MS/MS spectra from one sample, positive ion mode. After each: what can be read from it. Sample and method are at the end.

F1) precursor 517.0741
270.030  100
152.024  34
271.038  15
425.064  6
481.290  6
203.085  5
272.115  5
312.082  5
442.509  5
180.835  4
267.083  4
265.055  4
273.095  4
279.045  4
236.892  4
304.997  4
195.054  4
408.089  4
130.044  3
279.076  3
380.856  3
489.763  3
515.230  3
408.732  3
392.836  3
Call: Tentative composition C16H20F2N6NaO6S2+. Class: Nucleoside and nucleotide analogues. Observed at 0.9 min.

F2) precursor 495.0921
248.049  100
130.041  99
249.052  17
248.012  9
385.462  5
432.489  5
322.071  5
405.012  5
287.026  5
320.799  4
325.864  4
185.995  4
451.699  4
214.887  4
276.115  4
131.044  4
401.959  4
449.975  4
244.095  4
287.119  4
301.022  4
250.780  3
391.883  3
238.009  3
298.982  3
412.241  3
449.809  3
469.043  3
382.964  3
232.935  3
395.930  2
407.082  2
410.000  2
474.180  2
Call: Tentative composition C16H21F2N6O6S2+. This ion alone may not settle the call. Observed at 0.9 min.
Peak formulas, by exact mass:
- 405.012 = C13H11F2N4O5S2+ (C3H10N2O lost)

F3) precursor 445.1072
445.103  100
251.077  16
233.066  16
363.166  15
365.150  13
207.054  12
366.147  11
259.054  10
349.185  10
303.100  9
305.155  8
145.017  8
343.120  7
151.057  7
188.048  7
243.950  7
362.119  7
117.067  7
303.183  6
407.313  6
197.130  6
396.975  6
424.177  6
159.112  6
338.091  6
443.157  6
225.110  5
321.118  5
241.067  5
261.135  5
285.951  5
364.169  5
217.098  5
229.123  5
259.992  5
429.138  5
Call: Precursor loses SO3 to 365.150. Observed at 2.1 min.

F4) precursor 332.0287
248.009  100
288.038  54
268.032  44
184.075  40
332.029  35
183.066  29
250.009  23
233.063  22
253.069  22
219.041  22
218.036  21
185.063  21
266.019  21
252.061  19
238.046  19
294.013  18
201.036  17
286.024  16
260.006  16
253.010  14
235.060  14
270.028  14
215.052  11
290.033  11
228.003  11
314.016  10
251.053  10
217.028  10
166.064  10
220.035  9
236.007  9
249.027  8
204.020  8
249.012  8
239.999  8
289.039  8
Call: Precursor loses H2O to 314.016, CO2 to 288.038. Observed at 5.1 min.

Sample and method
Sample origin: Homo sapiens
Mass spectrometer: maXis
Study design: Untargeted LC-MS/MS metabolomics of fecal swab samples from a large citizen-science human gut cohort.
Clinical group: healthy
Material: feces
Extract: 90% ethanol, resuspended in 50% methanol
Title: AmericanGut3K dataset
